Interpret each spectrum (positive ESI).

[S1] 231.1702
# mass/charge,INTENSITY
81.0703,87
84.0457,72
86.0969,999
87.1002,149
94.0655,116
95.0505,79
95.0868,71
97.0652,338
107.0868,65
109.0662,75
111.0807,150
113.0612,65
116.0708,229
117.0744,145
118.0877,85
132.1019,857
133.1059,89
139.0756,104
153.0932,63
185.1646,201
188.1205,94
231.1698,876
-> Likely formula C11H22N2O3 ([M+H]+, ion C11H23N2O3+). Likely class: Carboxylic acids and derivatives. This scan alone may not settle the call. Estimated probability 0.88. Retention 67 s.
Annotated peaks: m/z 81.0703 C6H9+ (C5H14N2O3 lost) | m/z 86.0969 C5H12N+ (C6H11NO3 lost) | m/z 94.0655 C6H8N+ (C5H15NO3 lost) | m/z 97.0652 C6H9O+ (C5H14N2O2 lost) | m/z 111.0807 C7H11O+ (C4H12N2O2 lost) | m/z 116.0708 C5H10NO2+ (C6H13NO lost) | m/z 132.1019 C6H14NO2+ (C5H9NO lost) | m/z 139.0756 C8H11O2+ (C3H12N2O lost) | m/z 185.1646 C10H21N2O+ (CH2O2 lost) | m/z 231.1698 precursor

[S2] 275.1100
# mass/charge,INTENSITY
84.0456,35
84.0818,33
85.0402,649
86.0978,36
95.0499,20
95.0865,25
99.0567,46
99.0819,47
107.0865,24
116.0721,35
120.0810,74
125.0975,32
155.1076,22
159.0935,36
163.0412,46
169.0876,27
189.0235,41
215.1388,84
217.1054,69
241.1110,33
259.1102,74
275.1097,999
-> Fragments with one fitting formula: 120.0810 C8H10N+, 85.0402 C3H5N2O+. No formula scored well. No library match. Retention 69 s.

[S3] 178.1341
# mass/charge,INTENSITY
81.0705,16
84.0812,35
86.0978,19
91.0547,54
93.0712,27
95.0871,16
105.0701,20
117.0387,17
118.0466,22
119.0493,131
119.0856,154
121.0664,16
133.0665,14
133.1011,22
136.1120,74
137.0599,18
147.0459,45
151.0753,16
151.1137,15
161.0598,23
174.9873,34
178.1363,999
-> Fragments with one fitting formula: 136.1120 C9H14N+, 133.1011 C10H13+, 119.0856 C9H11+, 105.0701 C8H9+, 91.0547 C7H7+, 84.0812 C5H10N+, 81.0705 C6H9+. No formula scored well. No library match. Retention 72 s.

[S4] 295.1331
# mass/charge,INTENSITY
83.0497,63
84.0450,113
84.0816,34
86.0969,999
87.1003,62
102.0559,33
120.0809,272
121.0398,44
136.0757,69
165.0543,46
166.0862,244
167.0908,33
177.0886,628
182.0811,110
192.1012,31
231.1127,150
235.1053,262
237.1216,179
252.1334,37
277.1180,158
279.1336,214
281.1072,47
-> Fragments with one fitting formula: 136.0757 C8H10NO+, 120.0809 C8H10N+, 86.0969 C5H12N+, 84.0450 C4H6NO+, 83.0497 C5H7O+. No formula scored well. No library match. Retention 73 s.

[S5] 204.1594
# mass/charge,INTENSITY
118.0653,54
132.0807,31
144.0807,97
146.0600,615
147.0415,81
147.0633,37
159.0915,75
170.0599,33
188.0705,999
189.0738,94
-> Best ion formula, uncertain: C10H22NO3+. This spectrum alone may not be enough to confirm it. Some main peaks are unassigned, so the spectrum may be mixed. Retention 74 s.

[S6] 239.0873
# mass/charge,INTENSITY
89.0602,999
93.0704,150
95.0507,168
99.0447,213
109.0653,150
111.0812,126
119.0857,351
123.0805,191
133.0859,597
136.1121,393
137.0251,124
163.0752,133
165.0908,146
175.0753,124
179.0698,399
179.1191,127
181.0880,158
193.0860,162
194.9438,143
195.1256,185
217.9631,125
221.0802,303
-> Fragments with one fitting formula: 111.0812 C7H11O+, 109.0653 C7H9O+, 99.0447 C5H7O2+, 93.0704 C7H9+. No formula scored well. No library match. Retention 75 s.

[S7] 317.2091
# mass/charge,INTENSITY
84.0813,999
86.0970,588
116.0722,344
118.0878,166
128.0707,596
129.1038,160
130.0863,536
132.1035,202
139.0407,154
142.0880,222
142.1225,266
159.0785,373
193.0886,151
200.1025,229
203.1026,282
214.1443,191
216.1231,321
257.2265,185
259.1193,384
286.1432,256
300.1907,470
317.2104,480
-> Fragments with one fitting formula: 130.0863 C6H12NO2+, 128.0707 C6H10NO2+, 86.0970 C5H12N+, 84.0813 C5H10N+. No formula scored well. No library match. Retention 76 s.

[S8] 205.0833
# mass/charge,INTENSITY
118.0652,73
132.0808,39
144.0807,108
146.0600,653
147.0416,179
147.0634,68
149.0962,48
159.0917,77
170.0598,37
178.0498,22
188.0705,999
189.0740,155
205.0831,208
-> Best ion formula, uncertain: C10H14NaO3+. Some main peaks are unassigned, so the spectrum may be mixed. Retention 78 s.

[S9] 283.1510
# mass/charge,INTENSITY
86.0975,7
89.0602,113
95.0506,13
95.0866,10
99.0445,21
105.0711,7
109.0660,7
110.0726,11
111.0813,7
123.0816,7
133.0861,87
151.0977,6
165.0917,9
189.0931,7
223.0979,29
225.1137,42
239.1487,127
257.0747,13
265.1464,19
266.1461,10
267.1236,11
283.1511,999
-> Best ion formula, uncertain: C13H24NaO5+. This scan alone may not settle the call. Retention 79 s.

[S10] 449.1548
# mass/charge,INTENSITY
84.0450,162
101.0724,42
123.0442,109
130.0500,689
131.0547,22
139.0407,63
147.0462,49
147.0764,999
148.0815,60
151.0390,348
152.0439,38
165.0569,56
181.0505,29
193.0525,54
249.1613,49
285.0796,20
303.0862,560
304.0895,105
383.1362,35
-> Likely formula C21H24N2O9 ([M+H]+, ion C21H25N2O9+). Estimated probability 0.88. Retention 80 s.
Annotated peaks: m/z 84.0450 C4H6NO+ | m/z 123.0442 C7H7O2+ | m/z 130.0500 C5H8NO3+ | m/z 147.0764 C5H11N2O3+ | m/z 151.0390 C8H7O3+ | m/z 303.0862 C16H15O6+ (C5H10N2O3 lost)
Chance of each structure for C21H24N2O9 [M+H]+: NC(=O)CCC(NCc1c(O)cc(O)c2c1OC(c1ccc(O)c(O)c1)C(O)C2)C(=O)O (in silico) 0.15 | something else 0.85

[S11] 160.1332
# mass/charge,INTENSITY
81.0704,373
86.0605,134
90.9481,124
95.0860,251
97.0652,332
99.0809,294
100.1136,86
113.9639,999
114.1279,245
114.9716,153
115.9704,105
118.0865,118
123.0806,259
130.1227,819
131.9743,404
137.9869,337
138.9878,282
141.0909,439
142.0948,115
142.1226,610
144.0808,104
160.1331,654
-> Composition C8H18NO2+; not identified further. Retention 80 s.

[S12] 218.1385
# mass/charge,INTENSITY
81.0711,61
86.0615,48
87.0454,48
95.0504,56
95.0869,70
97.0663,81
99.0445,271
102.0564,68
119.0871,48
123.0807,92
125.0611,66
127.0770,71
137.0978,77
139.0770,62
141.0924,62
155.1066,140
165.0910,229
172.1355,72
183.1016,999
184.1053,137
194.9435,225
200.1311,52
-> Composition C10H20NO4+; not identified further. This scan alone may not settle the call. Estimated probability 0.98. Retention 82 s.
Annotated peaks: m/z 99.0445 C5H7O2+ (C5H13NO2 lost) | m/z 155.1066 C9H15O2+ (CH5NO2 lost) | m/z 165.0910 C10H13O2+ (2 H2O + NH3 lost) | m/z 183.1016 C10H15O3+ (H2O + NH3 lost)

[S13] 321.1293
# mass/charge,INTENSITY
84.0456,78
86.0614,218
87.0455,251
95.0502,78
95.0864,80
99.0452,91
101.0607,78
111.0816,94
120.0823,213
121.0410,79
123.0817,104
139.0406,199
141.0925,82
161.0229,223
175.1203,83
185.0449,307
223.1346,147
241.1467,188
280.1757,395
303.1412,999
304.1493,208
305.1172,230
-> Fragments with one fitting formula: 95.0864 C7H11+. No formula scored well. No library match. Retention 86 s.

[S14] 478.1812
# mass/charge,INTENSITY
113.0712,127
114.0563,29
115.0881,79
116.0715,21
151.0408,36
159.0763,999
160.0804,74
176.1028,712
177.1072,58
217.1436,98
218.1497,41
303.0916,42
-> Fragments with one fitting formula: 159.0763 C6H11N2O3+, 113.0712 C5H9N2O+. No formula scored well. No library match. Retention 86 s.

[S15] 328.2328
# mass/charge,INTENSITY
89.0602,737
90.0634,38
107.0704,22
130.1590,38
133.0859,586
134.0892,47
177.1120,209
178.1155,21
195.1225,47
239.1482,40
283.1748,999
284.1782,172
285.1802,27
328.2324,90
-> [M+NH4]+ of C14H30O7; best candidate, uncertain: CCOCCOCCOCCOCCOCCOCCO. Likely class: Organooxygen compounds. Estimated probability 0.62. Retention 86 s.
Annotated peaks: m/z 89.0602 C4H9O2+ | m/z 133.0859 C6H13O3+ (C8H21NO4 lost) | m/z 177.1120 C8H17O4+ (C6H17NO3 lost) | m/z 195.1225 C8H19O5+ (C6H15NO2 lost) | m/z 239.1482 C10H23O6+ (C4H11NO lost) | m/z 283.1748 C12H27O7+ (C2H7N lost) | m/z 328.2324 precursor
Chance of each structure for C14H30O7 [M+NH4]+: CCOCCOCCOCCOCCOCCOCCO 0.62 | something else 0.38

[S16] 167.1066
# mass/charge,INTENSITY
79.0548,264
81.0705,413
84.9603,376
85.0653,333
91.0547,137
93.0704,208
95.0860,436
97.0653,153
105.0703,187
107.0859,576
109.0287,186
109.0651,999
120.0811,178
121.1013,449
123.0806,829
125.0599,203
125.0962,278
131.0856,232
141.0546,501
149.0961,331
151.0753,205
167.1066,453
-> Losses from the precursor: H2O to 149.0961, C2H2O to 125.0962, CH2O2 to 121.1013, C2H4O2 to 107.0859. Ranked ion formulas (unconfirmed): C10H15O2+ (score 0.89, explains 85%). Assuming C10H15O2+: assigned ions: 151.0753 C9H11O2+, 149.0961 C10H13O+, 131.0856 C10H11+, 125.0962 C8H13O+, 125.0599 C7H9O2+, 121.1013 C9H13+, 109.0651 C7H9O+, 109.0287 C6H5O2+, 107.0859 C8H11+, 105.0703 C8H9+, 97.0653 C6H9O+, 95.0860 C7H11+, 93.0704 C7H9+, 91.0547 C7H7+, 85.0653 C5H9O+, 81.0705 C6H9+, 79.0548 C6H7+. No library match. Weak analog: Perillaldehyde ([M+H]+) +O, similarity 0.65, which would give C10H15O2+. Retention 88 s.

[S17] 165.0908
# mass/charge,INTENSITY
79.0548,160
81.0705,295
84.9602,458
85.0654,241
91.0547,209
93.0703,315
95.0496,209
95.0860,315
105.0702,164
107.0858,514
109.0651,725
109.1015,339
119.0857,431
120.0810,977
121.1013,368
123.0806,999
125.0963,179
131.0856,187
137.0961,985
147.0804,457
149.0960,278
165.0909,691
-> Losses from the precursor: H2O to 147.0804, CO to 137.0961, CO2 to 121.1013, CH2O2 to 119.0857. Fragments with one fitting formula: 137.0961 C9H13O+, 131.0856 C10H11+, 125.0963 C8H13O+, 121.1013 C9H13+, 120.0810 C8H10N+, 119.0857 C9H11+, 109.1015 C8H13+, 109.0651 C7H9O+, 107.0858 C8H11+, 105.0702 C8H9+, 95.0860 C7H11+, 95.0496 C6H7O+, 93.0703 C7H9+, 91.0547 C7H7+, 85.0654 C5H9O+, 81.0705 C6H9+, 79.0548 C6H7+. No formula scored well. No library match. Retention 89 s.

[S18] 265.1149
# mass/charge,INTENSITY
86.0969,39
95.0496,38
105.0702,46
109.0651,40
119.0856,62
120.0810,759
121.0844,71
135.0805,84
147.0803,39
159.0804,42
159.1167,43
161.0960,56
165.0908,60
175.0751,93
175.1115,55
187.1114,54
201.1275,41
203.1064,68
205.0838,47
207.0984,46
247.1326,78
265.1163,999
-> Fragments with one fitting formula: 135.0805 C9H11O+, 120.0810 C8H10N+, 109.0651 C7H9O+, 105.0702 C8H9+, 95.0496 C6H7O+, 86.0969 C5H12N+. No formula scored well. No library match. Retention 92 s.

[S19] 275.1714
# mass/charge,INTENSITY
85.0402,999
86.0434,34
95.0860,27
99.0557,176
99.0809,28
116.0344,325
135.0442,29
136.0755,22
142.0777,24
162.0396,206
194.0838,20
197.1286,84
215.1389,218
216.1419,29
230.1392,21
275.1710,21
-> Fragments with one fitting formula: 116.0344 C4H6NO3+, 99.0557 C4H7N2O+, 85.0402 C3H5N2O+. Ranked ion formulas (unconfirmed): C11H23N4O4+ (score 0.31, explains 82%). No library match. Retention 93 s.

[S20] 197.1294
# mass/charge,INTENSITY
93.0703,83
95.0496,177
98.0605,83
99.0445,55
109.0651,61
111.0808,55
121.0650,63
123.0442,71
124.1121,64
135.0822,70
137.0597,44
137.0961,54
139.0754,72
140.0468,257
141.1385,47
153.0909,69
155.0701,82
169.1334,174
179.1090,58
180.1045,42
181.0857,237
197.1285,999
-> Best ion formula, uncertain: C10H17N2O2+. Estimated probability 0.83. Retention 93 s.
Annotated peaks: m/z 93.0703 C7H9+ (C3H8N2O2 lost) | m/z 95.0496 C6H7O+ (C4H10N2O lost) | m/z 98.0605 C5H8NO+ (C5H9NO lost) | m/z 99.0445 C5H7O2+ (C5H10N2 lost) | m/z 109.0651 C7H9O+ (C3H8N2O lost) | m/z 111.0808 C7H11O+ (C3H6N2O lost) | m/z 121.0650 C8H9O+ (C2H8N2O lost) | m/z 123.0442 C7H7O2+ (C3H10N2 lost) | m/z 124.1121 C8H14N+ (C2H3NO2 lost) | m/z 137.0597 C8H9O2+ (C2H8N2 lost) | m/z 137.0961 C9H13O+ (CH4N2O lost) | m/z 139.0754 C8H11O2+ (C2H6N2 lost) | m/z 141.1385 C8H17N2+ (C2O2 lost) | m/z 153.0909 C9H13O2+ (CH4N2 lost) | m/z 169.1334 C9H17N2O+ (CO lost) | m/z 197.1285 precursor

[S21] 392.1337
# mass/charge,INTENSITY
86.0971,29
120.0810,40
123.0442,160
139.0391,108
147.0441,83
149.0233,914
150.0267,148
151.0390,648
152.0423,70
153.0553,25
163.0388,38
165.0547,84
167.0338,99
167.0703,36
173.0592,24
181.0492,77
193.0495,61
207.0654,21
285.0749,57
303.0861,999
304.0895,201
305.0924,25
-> Likely formula C19H18O8 ([M+NH4]+, ion C19H22NO8+). Estimated probability 0.89. Retention 93 s.
Annotated peaks: m/z 123.0442 C7H7O2+ | m/z 139.0391 C7H7O3+ | m/z 147.0441 C9H7O2+ | m/z 149.0233 C8H5O3+ | m/z 151.0390 C8H7O3+ | m/z 165.0547 C9H9O3+ | m/z 167.0338 C8H7O4+ | m/z 181.0492 C9H9O4+ | m/z 193.0495 C10H9O4+ (C9H13NO4 lost) | m/z 285.0749 C16H13O5+ (C3H9NO3 lost) | m/z 303.0861 C16H15O6+ (C3H7NO2 lost)

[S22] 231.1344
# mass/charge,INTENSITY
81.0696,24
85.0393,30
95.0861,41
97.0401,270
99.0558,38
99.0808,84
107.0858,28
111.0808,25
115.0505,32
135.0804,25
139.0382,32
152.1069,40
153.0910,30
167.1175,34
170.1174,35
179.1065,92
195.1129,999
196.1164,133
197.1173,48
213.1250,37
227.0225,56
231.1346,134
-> Best ion formula, uncertain: C10H19N2O4+. This spectrum alone may not be enough to confirm it. Estimated probability 0.51. Retention 96 s.
Annotated peaks: m/z 95.0861 C7H11+ (C3H8N2O4 lost) | m/z 97.0401 C4H5N2O+ (C6H14O3 lost) | m/z 99.0808 C6H11O+ (C4H8N2O3 lost) | m/z 195.1129 C10H15N2O2+ (2 H2O lost) | m/z 231.1346 precursor

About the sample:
Species: Homo sapiens
MS platform: Q Exactive
Material: skin swab
Study: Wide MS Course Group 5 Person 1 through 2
Tags: Human Skin, Metabolomics, Meta-metabolimcs
MassIVE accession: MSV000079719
